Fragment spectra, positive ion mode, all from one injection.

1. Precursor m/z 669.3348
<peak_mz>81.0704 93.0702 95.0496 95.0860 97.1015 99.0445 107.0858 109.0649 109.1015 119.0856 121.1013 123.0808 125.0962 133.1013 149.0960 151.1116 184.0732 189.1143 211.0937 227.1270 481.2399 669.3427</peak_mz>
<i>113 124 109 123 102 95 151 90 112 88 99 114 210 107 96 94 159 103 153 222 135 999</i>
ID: Small ions: 151.1116 C10H15O+, 149.0960 C10H13O+, 133.1013 C10H13+, 119.0856 C9H11+, 109.1015 C8H13+, 109.0649 C7H9O+, 107.0858 C8H11+, 99.0445 C5H7O2+, 97.1015 C7H13+, 95.0860 C7H11+, 95.0496 C6H7O+, 93.0702 C7H9+, 81.0704 C6H9+. Ranked ion formulas (unconfirmed): C34H50N2NaO10+ (100% of fragment height). Retention 4.8 min.

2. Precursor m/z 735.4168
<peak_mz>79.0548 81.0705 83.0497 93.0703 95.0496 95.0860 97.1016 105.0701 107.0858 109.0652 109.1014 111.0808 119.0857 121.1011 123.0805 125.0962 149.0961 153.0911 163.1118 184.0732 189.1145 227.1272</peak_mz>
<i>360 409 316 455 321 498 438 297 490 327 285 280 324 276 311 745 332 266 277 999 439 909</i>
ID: Small ions: 163.1118 C11H15O+, 149.0961 C10H13O+, 119.0857 C9H11+, 111.0808 C7H11O+, 109.1014 C8H13+, 109.0652 C7H9O+, 107.0858 C8H11+, 105.0701 C8H9+, 97.1016 C7H13+, 95.0860 C7H11+, 95.0496 C6H7O+, 93.0703 C7H9+, 83.0497 C5H7O+, 81.0705 C6H9+, 79.0548 C6H7+. Retention 4.8 min.

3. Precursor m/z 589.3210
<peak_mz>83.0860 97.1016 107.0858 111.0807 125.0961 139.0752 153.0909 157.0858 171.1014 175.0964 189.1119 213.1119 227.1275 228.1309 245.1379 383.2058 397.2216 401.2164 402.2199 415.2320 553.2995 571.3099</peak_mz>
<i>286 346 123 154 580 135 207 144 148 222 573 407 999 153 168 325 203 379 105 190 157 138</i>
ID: Tentative composition C29H49O12+. Retention 4.8 min.
Assigned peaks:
- 83.0860 C6H11+
- 97.1016 C7H13+
- 107.0858 C8H11+
- 111.0807 C7H11O+
- 139.0752 C8H11O2+
- 153.0909 C9H13O2+
- 157.0858 C8H13O3+
- 171.1014 C9H15O3+
- 175.0964 C8H15O4+
- 189.1119 C9H17O4+
- 213.1119 C11H17O4+
- 227.1275 C12H19O4+
- 245.1379 C12H21O5+
- 383.2058 C20H31O7+
- 397.2216 C21H33O7+ (loss of C8H16O5)
- 401.2164 C20H33O8+ (loss of C9H16O4)
- 415.2320 C21H35O8+ (loss of C8H14O4)
- 553.2995 C29H45O10+ (loss of 2 H2O)
- 571.3099 C29H47O11+ (loss of H2O)

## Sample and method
Source given for the study: drinking fountain
Acquired on: Q Exactive
Preparation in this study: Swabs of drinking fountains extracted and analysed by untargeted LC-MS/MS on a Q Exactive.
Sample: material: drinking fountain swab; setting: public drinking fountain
Data set: Wide MS Course Human Habitat Group 5
Keywords: Metabolomics, Meta-metabolimcs
